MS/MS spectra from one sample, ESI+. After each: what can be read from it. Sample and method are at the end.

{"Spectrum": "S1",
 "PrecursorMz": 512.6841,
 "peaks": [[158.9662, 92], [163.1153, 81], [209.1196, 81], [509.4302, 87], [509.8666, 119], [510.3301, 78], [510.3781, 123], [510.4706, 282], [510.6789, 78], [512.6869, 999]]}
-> Likely inorganic or metal-containing ion. A better scan would help confirm this. Elutes at 9.4 min.

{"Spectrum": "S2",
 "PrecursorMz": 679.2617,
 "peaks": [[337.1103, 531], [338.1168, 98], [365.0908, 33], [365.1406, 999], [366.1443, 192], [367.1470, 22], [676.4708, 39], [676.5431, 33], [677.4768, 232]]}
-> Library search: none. Formula candidates: C33H43O15+ (score 0.42, explains 66%). Elutes at 9.5 min.

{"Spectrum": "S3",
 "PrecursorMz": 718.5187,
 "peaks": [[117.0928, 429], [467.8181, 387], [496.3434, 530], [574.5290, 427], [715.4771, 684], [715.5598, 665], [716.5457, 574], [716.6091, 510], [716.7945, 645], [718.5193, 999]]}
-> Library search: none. No confident formula. Low-mass fragments fit 117.0928 C6H13O2+. Elutes at 9.6 min.

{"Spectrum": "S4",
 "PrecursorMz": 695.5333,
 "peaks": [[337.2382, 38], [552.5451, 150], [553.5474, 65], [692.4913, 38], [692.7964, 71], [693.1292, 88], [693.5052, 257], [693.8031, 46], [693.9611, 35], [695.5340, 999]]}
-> Likely inorganic or metal-containing ion. A better scan would help confirm this. Elutes at 9.6 min.

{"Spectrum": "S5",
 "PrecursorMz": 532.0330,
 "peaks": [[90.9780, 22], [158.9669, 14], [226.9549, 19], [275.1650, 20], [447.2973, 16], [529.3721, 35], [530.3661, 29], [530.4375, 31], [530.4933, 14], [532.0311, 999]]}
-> Likely inorganic or metal-containing ion. A better scan would help confirm this. Elutes at 9.6 min.

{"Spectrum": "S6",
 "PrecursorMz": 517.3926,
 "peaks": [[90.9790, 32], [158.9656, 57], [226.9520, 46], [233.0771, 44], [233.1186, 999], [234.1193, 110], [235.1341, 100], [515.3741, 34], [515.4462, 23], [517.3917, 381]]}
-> Best ion formula, uncertain: C30H54NaO5+. A better scan would help confirm this. Elutes at 9.7 min.
Fragment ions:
  233.0771: C11H14NaO4+
  233.1186: C14H17O3+
  235.1341: C14H19O3+
  517.3917: C30H54NaO5+ (precursor)

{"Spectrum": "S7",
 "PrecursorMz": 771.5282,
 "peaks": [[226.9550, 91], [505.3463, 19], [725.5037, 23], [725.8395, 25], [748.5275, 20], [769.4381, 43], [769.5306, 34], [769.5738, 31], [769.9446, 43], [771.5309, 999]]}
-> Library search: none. No confident formula. Elutes at 9.7 min.

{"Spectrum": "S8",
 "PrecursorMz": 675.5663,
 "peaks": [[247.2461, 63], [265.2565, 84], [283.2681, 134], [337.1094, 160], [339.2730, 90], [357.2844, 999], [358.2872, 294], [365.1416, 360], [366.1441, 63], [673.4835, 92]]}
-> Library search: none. No confident formula. Elutes at 9.9 min.

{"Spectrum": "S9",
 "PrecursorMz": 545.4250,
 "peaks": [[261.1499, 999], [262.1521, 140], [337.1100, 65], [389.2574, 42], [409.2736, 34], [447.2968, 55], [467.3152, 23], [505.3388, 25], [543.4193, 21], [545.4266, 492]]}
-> Ion C32H58NaO5+, likely [M+Na]+ of C32H58O5; structure open. A better scan would help confirm this. Elutes at 9.9 min.
Fragment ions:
  261.1499: C16H21O3+

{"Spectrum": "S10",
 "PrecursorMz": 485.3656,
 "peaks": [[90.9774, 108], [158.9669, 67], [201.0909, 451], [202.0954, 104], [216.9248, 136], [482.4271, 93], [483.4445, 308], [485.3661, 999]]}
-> Best ion formula, uncertain: C31H49O4+. A better scan would help confirm this. Elutes at 9.9 min.

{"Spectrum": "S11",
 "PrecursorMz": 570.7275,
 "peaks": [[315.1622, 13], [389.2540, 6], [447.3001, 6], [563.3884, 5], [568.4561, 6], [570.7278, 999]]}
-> Likely inorganic or metal-containing ion. A better scan would help confirm this. Elutes at 10.0 min.

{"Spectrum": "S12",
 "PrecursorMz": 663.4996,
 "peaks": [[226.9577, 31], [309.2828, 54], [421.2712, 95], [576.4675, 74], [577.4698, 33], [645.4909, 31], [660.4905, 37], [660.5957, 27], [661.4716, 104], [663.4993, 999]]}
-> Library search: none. Formula candidates: C38H67N2O7+ (score 0.08, explains 70%). Losses from the precursor: H2O to 645.4909. Elutes at 10.2 min.

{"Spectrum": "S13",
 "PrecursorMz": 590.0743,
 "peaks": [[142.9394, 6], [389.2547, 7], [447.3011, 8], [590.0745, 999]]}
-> Likely inorganic or metal-containing ion. A better scan would help confirm this. Elutes at 10.2 min.

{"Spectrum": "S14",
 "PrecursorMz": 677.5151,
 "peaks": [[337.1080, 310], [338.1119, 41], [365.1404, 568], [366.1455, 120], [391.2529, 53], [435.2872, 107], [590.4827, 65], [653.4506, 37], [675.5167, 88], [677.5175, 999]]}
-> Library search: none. Formula candidates: C44H69O5+ (score 0.10, explains 70%). Elutes at 10.3 min.

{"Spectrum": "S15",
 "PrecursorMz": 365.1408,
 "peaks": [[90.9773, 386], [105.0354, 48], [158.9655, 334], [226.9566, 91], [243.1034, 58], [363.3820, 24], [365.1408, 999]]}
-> Best ion formula, uncertain: C20H22NaO5+. A better scan would help confirm this. Elutes at 10.4 min.
Fragment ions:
  90.9773: C3NaO2+
  105.0354: C7H5O+
  243.1034: C15H15O3+

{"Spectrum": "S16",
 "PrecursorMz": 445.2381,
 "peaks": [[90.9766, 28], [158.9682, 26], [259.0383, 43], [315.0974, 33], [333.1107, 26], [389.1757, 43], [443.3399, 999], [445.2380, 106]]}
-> Best ion formula, uncertain: C20H39NaO7P+. A better scan would help confirm this. Some main peaks are unassigned, so the spectrum may be mixed. Elutes at 10.4 min.

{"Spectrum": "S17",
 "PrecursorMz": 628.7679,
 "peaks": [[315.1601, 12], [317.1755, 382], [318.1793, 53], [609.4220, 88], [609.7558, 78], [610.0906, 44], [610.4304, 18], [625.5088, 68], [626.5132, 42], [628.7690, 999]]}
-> Likely inorganic or metal-containing ion. A better scan would help confirm this. Elutes at 10.6 min.

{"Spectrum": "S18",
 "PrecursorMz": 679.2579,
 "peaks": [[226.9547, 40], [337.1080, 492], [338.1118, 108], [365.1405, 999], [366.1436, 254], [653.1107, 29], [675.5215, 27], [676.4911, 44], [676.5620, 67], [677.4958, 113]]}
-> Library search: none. Formula candidates: C33H43O15+ (score 0.27, explains 51%); C40H39O10+ (score 0.10, explains 51%). Elutes at 10.6 min.

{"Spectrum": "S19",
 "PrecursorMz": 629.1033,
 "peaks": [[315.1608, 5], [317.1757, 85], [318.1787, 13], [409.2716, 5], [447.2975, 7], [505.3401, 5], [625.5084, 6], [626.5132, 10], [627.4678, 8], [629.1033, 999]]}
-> Likely inorganic or metal-containing ion. A better scan would help confirm this. Elutes at 10.7 min.

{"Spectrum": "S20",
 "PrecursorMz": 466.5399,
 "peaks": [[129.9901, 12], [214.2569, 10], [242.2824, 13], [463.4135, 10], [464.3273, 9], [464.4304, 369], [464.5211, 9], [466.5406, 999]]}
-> Likely inorganic or metal-containing ion. A better scan would help confirm this. Elutes at 10.7 min.

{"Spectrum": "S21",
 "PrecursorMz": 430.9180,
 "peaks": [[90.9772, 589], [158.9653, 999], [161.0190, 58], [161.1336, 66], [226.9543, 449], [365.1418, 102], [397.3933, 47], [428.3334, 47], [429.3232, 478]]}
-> Likely inorganic or metal-containing ion. Elutes at 10.9 min.

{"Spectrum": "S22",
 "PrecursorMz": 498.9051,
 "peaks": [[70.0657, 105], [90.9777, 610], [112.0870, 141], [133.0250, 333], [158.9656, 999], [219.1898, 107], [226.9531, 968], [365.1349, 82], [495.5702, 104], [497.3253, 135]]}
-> Likely salt cluster ion: C7H3O10F6Na6+. Elutes at 10.9 min.

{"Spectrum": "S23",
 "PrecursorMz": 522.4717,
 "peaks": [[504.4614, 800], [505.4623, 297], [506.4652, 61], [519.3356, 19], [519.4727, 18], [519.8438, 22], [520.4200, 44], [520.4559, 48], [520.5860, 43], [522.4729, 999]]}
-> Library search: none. Formula candidates: C36H60NO+ (score 0.71, explains 51%); C33H64NOS+ (score 0.14, explains 55%). The first would be C36H59NO as [M+H]+. Losses from the precursor: H2O to 504.4614. Elutes at 11.0 min.

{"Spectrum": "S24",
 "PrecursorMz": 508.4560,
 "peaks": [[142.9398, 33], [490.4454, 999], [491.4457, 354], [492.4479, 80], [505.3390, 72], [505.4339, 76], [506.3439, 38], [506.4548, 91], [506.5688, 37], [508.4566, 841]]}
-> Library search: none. Formula candidates: C35H58NO+ (score 0.55, explains 51%). The first would be C35H57NO as [M+H]+. Losses from the precursor: H2O to 490.4454. Elutes at 11.0 min.

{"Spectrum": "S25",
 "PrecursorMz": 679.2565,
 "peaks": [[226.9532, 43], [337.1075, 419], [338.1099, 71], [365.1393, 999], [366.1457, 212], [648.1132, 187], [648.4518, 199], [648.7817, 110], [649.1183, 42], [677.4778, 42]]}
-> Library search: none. Formula candidates: C33H43O15+ (score 0.16, explains 50%). Elutes at 11.0 min.

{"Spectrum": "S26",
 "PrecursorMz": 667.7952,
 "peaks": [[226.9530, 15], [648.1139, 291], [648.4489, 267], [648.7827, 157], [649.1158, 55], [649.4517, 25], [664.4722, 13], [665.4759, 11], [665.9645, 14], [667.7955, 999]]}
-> Likely inorganic or metal-containing ion. A better scan would help confirm this. Elutes at 11.1 min.

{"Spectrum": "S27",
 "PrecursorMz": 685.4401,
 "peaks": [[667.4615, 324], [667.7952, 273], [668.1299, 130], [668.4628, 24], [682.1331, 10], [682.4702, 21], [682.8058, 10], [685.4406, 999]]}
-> Ion formula C42H63NaO4P+; adduct and structure open. Another ion of the same compound would help confirm this. Elutes at 11.3 min.

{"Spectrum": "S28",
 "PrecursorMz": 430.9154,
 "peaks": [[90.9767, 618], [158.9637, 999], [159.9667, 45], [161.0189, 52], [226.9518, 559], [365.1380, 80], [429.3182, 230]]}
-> Likely inorganic or metal-containing ion. Elutes at 11.5 min.

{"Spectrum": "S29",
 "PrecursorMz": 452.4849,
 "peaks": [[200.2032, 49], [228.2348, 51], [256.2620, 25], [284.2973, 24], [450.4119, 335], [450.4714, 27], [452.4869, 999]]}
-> Best ion formula, uncertain: C30H62NO+. A better scan would help confirm this. Elutes at 11.6 min.

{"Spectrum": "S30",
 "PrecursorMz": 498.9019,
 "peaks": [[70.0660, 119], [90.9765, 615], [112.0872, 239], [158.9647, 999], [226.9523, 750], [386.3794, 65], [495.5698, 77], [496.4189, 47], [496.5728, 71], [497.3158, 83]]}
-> Likely salt cluster ion: C7H3O10F6Na6+. Elutes at 11.7 min.

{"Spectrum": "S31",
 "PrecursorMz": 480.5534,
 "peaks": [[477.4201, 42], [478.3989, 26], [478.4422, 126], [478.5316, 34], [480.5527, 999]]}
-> Best ion formula, uncertain: C33H70N+. A better scan would help confirm this. Elutes at 11.7 min.

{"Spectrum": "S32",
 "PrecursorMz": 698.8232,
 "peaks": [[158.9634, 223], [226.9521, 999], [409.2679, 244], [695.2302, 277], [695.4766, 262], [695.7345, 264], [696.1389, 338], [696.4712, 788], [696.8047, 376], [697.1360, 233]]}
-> Likely inorganic or metal-containing ion. A better scan would help confirm this. Elutes at 11.8 min.

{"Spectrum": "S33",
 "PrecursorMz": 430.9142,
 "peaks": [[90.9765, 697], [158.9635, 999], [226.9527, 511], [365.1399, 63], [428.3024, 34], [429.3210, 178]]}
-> Likely inorganic or metal-containing ion. Elutes at 12.0 min.

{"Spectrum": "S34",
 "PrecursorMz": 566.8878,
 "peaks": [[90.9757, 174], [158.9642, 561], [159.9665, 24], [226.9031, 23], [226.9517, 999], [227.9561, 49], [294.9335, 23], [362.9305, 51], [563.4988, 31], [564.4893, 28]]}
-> Likely inorganic or metal-containing ion. Elutes at 12.1 min.

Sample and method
Sample origin: Homo sapiens
Instrument: impact
Preparation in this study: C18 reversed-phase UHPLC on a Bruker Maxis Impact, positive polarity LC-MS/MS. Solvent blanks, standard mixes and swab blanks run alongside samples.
This injection: method: C18 RP-UHPLC, positive mode, Bruker Maxis Impact; material: Urine
Dataset: SEED - Disease-associated microbial species, for disease diagnosis and preventionof Type I diabetes
